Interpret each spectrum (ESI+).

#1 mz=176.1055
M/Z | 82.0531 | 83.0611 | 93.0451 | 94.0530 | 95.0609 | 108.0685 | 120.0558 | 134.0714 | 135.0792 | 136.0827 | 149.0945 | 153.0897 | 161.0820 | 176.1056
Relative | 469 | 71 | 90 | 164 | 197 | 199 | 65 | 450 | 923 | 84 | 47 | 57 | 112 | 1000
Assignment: Low-mass fragments fit 134.0714 C7H8N3+, 120.0558 C6H6N3+, 83.0611 C4H7N2+. Observed at 3 s.

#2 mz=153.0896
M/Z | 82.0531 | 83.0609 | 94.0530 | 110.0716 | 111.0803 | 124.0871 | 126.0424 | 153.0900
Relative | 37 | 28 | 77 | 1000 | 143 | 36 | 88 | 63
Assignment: Precursor loses C2H2O to 111.0803. Low-mass fragments fit 110.0716 C5H8N3+. Possible markers: 110.0716 (histidine immonium). Observed at 4 s.

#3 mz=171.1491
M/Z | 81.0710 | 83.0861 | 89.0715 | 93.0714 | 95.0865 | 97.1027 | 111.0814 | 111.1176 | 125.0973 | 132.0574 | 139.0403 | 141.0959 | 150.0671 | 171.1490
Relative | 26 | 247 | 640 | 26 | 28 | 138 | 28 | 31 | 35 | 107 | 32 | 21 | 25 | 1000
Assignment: C9H19N2O+; most likely C9H18N2O as [M+H]+. No structure assigned. Observed at 4 s.
Annotated peaks: m/z 81.0710 C6H9+ (C3H10N2O lost); m/z 83.0861 C6H11+ (C3H8N2O lost); m/z 89.0715 C3H9N2O+ (C6H10 lost); m/z 95.0865 C7H11+ (C2H8N2O lost); m/z 111.0814 C7H11O+ (C2H8N2 lost); m/z 111.1176 C8H15+ (CH4N2O lost); m/z 125.0973 C8H13O+ (CH6N2 lost); m/z 171.1490 C9H19N2O+ (precursor)
Candidates for C9H18N2O [M+H]+, with the chance of each: 3-Cyclohexyl-1,1-dimethylurea, CN(C)C(=O)NC1CCCCC1, p=0.24; 1-Cyclohexyl-3-ethylurea, CCNC(=O)NC1CCCCC1, p=0.05; not listed, p=0.71

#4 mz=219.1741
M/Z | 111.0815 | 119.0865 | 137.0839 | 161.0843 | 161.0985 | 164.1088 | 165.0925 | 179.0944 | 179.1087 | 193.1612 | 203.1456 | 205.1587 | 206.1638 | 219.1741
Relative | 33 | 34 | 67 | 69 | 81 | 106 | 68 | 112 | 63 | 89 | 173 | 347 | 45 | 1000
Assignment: Best ion formula, uncertain: C15H23O+. Observed at 15 s.

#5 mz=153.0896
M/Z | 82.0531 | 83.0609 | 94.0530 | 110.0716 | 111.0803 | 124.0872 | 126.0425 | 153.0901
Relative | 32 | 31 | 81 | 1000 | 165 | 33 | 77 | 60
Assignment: Reads as inorganic or metal-containing ion. This scan alone may not settle the call. Observed at 25 s.

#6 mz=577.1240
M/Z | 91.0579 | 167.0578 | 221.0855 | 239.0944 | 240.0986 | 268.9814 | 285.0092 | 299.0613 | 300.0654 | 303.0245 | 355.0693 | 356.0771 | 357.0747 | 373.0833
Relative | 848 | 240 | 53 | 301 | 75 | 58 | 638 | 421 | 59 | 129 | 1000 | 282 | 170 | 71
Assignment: Reads as siloxane background ion. Observed at 26 s.

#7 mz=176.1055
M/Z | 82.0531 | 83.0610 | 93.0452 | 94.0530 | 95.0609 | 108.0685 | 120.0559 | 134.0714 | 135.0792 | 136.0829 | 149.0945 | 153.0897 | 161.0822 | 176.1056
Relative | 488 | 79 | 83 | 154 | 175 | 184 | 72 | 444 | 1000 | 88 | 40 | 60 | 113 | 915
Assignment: Low-mass fragments fit 134.0714 C7H8N3+, 120.0559 C6H6N3+, 83.0610 C4H7N2+. Observed at 29 s.

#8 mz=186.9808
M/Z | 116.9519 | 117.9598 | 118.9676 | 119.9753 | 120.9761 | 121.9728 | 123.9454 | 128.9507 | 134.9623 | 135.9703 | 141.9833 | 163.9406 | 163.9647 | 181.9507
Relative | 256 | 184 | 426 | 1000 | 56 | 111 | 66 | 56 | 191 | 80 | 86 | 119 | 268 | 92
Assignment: Reads as inorganic or metal-containing ion. Observed at 33 s.

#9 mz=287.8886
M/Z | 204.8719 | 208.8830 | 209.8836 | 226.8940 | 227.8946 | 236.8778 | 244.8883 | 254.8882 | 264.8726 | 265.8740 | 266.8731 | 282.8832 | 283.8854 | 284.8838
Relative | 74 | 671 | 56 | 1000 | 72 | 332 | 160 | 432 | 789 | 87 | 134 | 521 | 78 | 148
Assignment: Reads as inorganic or metal-containing ion. Observed at 33 s.

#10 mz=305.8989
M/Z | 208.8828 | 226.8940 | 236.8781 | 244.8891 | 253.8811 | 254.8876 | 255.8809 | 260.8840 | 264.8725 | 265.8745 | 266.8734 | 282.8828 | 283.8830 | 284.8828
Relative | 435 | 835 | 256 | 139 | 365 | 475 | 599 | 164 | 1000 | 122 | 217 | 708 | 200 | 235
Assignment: Reads as inorganic or metal-containing ion. Observed at 34 s.

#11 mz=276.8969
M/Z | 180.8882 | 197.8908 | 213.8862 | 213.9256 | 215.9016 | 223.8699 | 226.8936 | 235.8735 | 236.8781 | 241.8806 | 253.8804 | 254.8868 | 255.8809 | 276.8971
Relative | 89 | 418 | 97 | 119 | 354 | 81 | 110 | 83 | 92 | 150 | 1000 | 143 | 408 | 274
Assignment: Reads as inorganic or metal-containing ion. Observed at 34 s.

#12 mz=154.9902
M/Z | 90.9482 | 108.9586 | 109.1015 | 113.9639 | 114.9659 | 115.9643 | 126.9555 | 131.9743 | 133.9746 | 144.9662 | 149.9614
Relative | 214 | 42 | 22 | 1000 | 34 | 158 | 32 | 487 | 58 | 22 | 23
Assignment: Reads as inorganic or metal-containing ion. Observed at 35 s.

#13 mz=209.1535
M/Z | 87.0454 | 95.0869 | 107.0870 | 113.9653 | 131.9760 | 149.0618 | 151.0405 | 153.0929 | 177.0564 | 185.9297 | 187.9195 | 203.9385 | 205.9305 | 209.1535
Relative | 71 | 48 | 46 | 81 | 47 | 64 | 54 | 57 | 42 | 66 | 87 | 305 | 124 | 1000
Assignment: Best ion formula, uncertain: C13H21O2+. The call may need more than this one scan. Observed at 37 s.

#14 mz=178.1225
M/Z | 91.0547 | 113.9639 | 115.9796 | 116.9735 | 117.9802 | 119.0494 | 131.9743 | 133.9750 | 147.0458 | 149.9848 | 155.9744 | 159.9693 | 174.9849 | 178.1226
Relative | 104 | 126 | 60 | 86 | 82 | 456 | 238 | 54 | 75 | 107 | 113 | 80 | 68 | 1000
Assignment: Composition C11H16NO+; not identified further. Observed at 37 s.

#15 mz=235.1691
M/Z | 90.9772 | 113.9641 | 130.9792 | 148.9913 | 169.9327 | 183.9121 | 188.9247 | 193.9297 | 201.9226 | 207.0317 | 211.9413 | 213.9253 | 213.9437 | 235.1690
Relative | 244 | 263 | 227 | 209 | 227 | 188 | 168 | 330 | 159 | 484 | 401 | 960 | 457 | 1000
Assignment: Best ion formula, uncertain: C15H23O2+. This scan alone may not settle the call. Much of the strong signal is not assigned to this ion. Observed at 37 s.

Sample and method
Instrument: Q Exactive
Preparation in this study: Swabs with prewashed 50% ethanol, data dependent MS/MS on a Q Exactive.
Sample metadata: run type: pooled QC
Title: MS Group 4 Person 4.1 through 4.4
